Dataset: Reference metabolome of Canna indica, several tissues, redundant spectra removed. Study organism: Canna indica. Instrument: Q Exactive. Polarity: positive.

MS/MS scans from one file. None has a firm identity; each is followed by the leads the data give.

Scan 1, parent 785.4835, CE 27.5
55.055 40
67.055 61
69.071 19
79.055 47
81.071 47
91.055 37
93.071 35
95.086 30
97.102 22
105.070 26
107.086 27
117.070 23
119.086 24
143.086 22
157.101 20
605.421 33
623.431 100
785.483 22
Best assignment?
Losses from the precursor: C6H12O6 to 605.421. Small ions: 157.101 C12H13+, 143.086 C11H11+, 119.086 C9H11+, 117.070 C9H9+, 107.086 C8H11+, 105.070 C8H9+, 97.102 C7H13+, 95.086 C7H11+, 93.071 C7H9+, 91.055 C7H7+, 81.071 C6H9+, 79.055 C6H7+. Possible markers: 91.055 (benzyl or tropylium).

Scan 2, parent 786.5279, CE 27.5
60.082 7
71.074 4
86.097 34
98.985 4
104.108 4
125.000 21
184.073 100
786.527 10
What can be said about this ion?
Probably PC 34:4;O2, C42H76NO10P, as [M+H]+. Confidence 0.80.
Peak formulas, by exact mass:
- 786.527: C42H77NO10P+ (precursor)
- 184.073: C5H15NO4P+
- 125.000: C2H6O4P+
- 86.097: C5H12N+
- 60.082: C3H10N+

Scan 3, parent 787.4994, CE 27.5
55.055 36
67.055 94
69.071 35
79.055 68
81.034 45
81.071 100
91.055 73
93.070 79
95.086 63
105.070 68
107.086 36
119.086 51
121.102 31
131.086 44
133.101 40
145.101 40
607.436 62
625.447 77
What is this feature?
Losses from the precursor: C6H10O5 to 625.447, C6H12O6 to 607.436. Small ions: 145.101 C11H13+, 133.101 C10H13+, 131.086 C10H11+, 121.102 C9H13+, 119.086 C9H11+, 107.086 C8H11+, 105.070 C8H9+, 95.086 C7H11+, 93.070 C7H9+, 91.055 C7H7+, 81.071 C6H9+, 81.034 C5H5O+, 79.055 C6H7+. Possible markers: 91.055 (benzyl or tropylium).

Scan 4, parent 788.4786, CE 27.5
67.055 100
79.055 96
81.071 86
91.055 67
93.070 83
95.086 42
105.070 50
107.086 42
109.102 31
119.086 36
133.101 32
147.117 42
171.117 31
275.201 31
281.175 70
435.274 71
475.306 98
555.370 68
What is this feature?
Likely formula C40H66O14 ([M+NH4]+, ion C40H70NO14+). Confidence 0.81.
Peak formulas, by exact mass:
- 475.306: C28H43O6+
- 435.274: C25H39O6+
- 281.175: C16H25O4+
- 275.201: C18H27O2+
- 171.117: C13H15+
- 147.117: C11H15+
- 133.101: C10H13+
- 119.086: C9H11+
- 109.102: C8H13+
- 107.086: C8H11+
- 105.070: C8H9+
- 95.086: C7H11+
- 93.070: C7H9+
- 91.055: C7H7+
- 81.071: C6H9+
- 79.055: C6H7+
- 67.055: C5H7+

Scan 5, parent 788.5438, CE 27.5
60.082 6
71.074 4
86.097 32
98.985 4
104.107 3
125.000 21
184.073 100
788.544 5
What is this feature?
Probably PS 36:2, C42H78NO10P, as [M+H]+. Confidence 0.83.
Peak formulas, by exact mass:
- 788.544: C42H79NO10P+ (precursor)
- 184.073: C5H15NO4P+
- 125.000: C2H6O4P+
- 86.097: C5H12N+
- 60.082: C3H10N+

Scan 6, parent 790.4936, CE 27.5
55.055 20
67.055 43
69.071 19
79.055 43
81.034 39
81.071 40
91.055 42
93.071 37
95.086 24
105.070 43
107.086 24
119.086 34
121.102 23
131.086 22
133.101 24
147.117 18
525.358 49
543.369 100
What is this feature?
Small ions: 147.117 C11H15+, 133.101 C10H13+, 131.086 C10H11+, 121.102 C9H13+, 119.086 C9H11+, 107.086 C8H11+, 105.070 C8H9+, 95.086 C7H11+, 93.071 C7H9+, 91.055 C7H7+, 81.071 C6H9+, 81.034 C5H5O+, 79.055 C6H7+. Possible markers: 91.055 (benzyl or tropylium). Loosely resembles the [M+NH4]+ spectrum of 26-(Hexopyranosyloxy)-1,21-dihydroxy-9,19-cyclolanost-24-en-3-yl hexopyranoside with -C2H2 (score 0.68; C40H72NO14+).

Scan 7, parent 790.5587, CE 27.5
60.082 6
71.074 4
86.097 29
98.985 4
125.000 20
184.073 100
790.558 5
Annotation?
A weak lead: PC 34:2;O2, C42H80NO10P, [M+H]+. Confidence 0.64.
Peak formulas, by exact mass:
- 790.558: C42H81NO10P+ (precursor)
- 184.073: C5H15NO4P+
- 125.000: C2H6O4P+
- 86.097: C5H12N+
- 60.082: C3H10N+

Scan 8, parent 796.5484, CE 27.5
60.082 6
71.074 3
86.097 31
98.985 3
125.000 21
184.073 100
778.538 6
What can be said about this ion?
Likely formula C44H78NO9P ([M+H]+, ion C44H79NO9P+). Confidence 0.81.
Peak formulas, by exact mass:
- 184.073: C5H15NO4P+
- 125.000: C2H6O4P+
- 86.097: C5H12N+
- 60.082: C3H10N+

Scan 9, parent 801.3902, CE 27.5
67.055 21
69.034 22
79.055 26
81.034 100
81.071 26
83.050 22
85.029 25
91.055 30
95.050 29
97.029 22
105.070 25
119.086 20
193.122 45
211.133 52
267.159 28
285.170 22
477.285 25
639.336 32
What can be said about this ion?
Best ion formula, uncertain: C39H61O17+. Confidence 0.81.
Peak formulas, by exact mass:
- 285.170: C15H25O5+
- 267.159: C15H23O4+
- 211.133: C12H19O3+
- 193.122: C12H17O2+
- 119.086: C9H11+
- 105.070: C8H9+
- 97.029: C5H5O2+
- 95.050: C6H7O+
- 91.055: C7H7+
- 85.029: C4H5O2+
- 83.050: C5H7O+
- 81.071: C6H9+
- 81.034: C5H5O+
- 79.055: C6H7+
- 69.034: C4H5O+
- 67.055: C5H7+

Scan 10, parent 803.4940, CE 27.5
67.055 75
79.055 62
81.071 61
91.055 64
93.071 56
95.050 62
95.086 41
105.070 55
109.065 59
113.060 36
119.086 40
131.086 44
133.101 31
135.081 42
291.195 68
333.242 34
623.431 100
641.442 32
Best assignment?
Losses from the precursor: C6H10O5 to 641.442. Small ions: 135.081 C9H11O+, 133.101 C10H13+, 131.086 C10H11+, 119.086 C9H11+, 113.060 C6H9O2+, 109.065 C7H9O+, 105.070 C8H9+, 95.086 C7H11+, 95.050 C6H7O+, 93.071 C7H9+, 91.055 C7H7+, 81.071 C6H9+, 79.055 C6H7+. Possible markers: 91.055 (benzyl or tropylium).

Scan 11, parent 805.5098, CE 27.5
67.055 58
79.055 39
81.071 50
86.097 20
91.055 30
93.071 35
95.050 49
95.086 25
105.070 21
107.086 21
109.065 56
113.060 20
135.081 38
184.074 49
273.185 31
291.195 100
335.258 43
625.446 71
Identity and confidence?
Small ions: 135.081 C9H11O+, 113.060 C6H9O2+, 109.065 C7H9O+, 107.086 C8H11+, 105.070 C8H9+, 95.086 C7H11+, 95.050 C6H7O+, 93.071 C7H9+, 91.055 C7H7+, 86.097 C5H12N+, 81.071 C6H9+, 79.055 C6H7+. Possible markers: 91.055 (benzyl or tropylium).

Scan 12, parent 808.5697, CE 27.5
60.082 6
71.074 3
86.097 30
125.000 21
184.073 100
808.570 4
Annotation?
[M+H]+ of C42H82NO11P; a weak lead is CCCCCCCCCCCCCCCC(=O)OCC(COP(=O)([O-])OCC[N+](C)(C)C)OC(=O)CCCCCCCC1OOC(CCCCCCCC)O1 or something close to it. Confidence 0.53.
Peak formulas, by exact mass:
- 808.570: C42H83NO11P+ (precursor)
- 184.073: C5H15NO4P+
- 125.000: C2H6O4P+
- 86.097: C5H12N+
- 60.082: C3H10N+
Chance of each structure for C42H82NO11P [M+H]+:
- CCCCCCCCCCCCCCCC(=O)OCC(COP(=O)([O-])OCC[N+](C)(C)C)OC(=O)CCCCCCCC1OOC(CCCCCCCC)O1, p=33%
- other, p=67%

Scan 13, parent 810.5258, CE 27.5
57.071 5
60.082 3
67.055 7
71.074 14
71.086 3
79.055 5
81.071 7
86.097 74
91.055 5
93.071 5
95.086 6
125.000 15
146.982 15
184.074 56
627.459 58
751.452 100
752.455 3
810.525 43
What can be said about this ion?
Small ions: 95.086 C7H11+, 86.097 C5H12N+, 81.071 C6H9+.

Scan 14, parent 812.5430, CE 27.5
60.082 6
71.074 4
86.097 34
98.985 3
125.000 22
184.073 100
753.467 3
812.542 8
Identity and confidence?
Likely formula C44H78NO10P ([M+H]+, ion C44H79NO10P+). Confidence 0.73.
Peak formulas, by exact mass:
- 812.542: C44H79NO10P+ (precursor)
- 184.073: C5H15NO4P+
- 125.000: C2H6O4P+
- 86.097: C5H12N+
- 60.082: C3H10N+

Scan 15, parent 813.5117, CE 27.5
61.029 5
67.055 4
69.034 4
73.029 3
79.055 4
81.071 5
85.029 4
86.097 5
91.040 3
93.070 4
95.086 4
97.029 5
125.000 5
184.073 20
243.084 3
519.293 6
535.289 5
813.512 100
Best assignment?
Small ions: 97.029 C5H5O2+, 95.086 C7H11+, 93.070 C7H9+, 91.040 C3H7O3+, 86.097 C5H12N+, 85.029 C4H5O2+, 81.071 C6H9+, 79.055 C6H7+.

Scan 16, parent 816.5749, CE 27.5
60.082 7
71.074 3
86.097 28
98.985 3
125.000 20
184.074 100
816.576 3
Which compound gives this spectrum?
Best ion formula, uncertain: C44H83NO10P+. Confidence 0.81.
Peak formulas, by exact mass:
- 816.576: C44H83NO10P+ (precursor)
- 184.074: C5H15NO4P+
- 125.000: C2H6O4P+
- 86.097: C5H12N+
- 60.082: C3H10N+

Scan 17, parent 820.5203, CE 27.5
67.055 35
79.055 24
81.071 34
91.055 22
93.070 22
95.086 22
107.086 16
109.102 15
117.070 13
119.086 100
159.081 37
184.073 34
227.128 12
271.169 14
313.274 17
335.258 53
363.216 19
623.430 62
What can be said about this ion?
Small ions: 159.081 C11H11O+, 119.086 C9H11+, 117.070 C9H9+, 109.102 C8H13+, 107.086 C8H11+, 95.086 C7H11+, 93.070 C7H9+, 91.055 C7H7+, 81.071 C6H9+, 79.055 C6H7+. Possible markers: 91.055 (benzyl or tropylium).

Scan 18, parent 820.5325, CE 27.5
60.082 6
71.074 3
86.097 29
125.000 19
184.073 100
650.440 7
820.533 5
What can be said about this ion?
Best ion formula, uncertain: C42H79NO12P+. Confidence 0.50.
Peak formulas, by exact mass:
- 820.533: C42H79NO12P+ (precursor)
- 650.440: C33H65NO9P+
- 184.073: C5H15NO4P+
- 125.000: C2H6O4P+
- 86.097: C5H12N+
- 60.082: C3H10N+

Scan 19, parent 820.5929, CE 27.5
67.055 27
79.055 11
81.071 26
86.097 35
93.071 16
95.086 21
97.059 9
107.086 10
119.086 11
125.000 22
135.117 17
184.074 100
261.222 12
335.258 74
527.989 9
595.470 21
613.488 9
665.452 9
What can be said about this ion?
Small ions: 135.117 C10H15+, 119.086 C9H11+, 107.086 C8H11+, 95.086 C7H11+, 93.071 C7H9+, 86.097 C5H12N+, 81.071 C6H9+, 79.055 C6H7+, 67.055 C5H7+.

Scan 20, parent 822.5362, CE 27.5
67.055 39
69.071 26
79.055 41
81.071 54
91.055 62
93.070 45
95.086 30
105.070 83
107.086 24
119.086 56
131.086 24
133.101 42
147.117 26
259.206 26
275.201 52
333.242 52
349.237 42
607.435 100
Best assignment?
Small ions: 147.117 C11H15+, 133.101 C10H13+, 131.086 C10H11+, 119.086 C9H11+, 107.086 C8H11+, 105.070 C8H9+, 95.086 C7H11+, 93.070 C7H9+, 91.055 C7H7+, 81.071 C6H9+, 79.055 C6H7+. Possible markers: 91.055 (benzyl or tropylium).

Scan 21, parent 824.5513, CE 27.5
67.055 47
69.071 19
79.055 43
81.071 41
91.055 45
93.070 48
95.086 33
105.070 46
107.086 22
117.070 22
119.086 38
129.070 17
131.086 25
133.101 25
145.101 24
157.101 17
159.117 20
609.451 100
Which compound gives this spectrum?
Best ion formula, uncertain: C45H78NO12+. Confidence 0.51.
Peak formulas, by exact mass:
- 159.117: C12H15+
- 157.101: C12H13+
- 145.101: C11H13+
- 133.101: C10H13+
- 131.086: C10H11+
- 129.070: C10H9+
- 119.086: C9H11+
- 117.070: C9H9+
- 107.086: C8H11+
- 105.070: C8H9+
- 95.086: C7H11+
- 93.070: C7H9+
- 91.055: C7H7+
- 81.071: C6H9+
- 79.055: C6H7+
- 69.071: C5H9+
- 67.055: C5H7+

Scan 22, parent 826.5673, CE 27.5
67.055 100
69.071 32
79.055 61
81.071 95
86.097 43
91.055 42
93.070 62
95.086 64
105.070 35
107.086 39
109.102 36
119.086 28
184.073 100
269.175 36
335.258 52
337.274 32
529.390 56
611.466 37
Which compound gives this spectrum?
Small ions: 119.086 C9H11+, 109.102 C8H13+, 107.086 C8H11+, 105.070 C8H9+, 95.086 C7H11+, 93.070 C7H9+, 91.055 C7H7+, 86.097 C5H12N+, 81.071 C6H9+, 79.055 C6H7+. Possible markers: 91.055 (benzyl or tropylium).

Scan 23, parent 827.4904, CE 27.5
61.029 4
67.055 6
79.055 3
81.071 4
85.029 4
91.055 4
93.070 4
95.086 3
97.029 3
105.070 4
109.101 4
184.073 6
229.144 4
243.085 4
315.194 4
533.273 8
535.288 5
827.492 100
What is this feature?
Small ions: 109.101 C8H13+, 105.070 C8H9+, 97.029 C5H5O2+, 95.086 C7H11+, 93.070 C7H9+, 91.055 C7H7+, 85.029 C4H5O2+, 81.071 C6H9+, 79.055 C6H7+. Possible markers: 91.055 (benzyl or tropylium).

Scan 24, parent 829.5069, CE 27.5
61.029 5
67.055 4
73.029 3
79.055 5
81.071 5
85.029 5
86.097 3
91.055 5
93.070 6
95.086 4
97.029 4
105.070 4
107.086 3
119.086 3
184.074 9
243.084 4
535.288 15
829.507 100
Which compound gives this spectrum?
Small ions: 119.086 C9H11+, 107.086 C8H11+, 105.070 C8H9+, 97.029 C5H5O2+, 95.086 C7H11+, 93.070 C7H9+, 91.055 C7H7+, 86.097 C5H12N+, 85.029 C4H5O2+, 81.071 C6H9+, 79.055 C6H7+, 73.029 C3H5O2+. Possible markers: 91.055 (benzyl or tropylium).

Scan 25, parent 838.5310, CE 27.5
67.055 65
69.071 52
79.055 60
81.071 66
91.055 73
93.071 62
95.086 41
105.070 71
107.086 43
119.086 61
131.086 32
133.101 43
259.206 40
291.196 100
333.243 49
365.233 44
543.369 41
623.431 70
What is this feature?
Best ion formula, uncertain: C45H76NO13+. Confidence 0.56.
Peak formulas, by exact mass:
- 543.369: C33H51O6+
- 365.233: C21H33O5+
- 333.243: C21H33O3+
- 291.196: C18H27O3+
- 259.206: C18H27O+
- 133.101: C10H13+
- 131.086: C10H11+
- 119.086: C9H11+
- 107.086: C8H11+
- 105.070: C8H9+
- 95.086: C7H11+
- 93.071: C7H9+
- 91.055: C7H7+
- 81.071: C6H9+
- 79.055: C6H7+
- 69.071: C5H9+
- 67.055: C5H7+
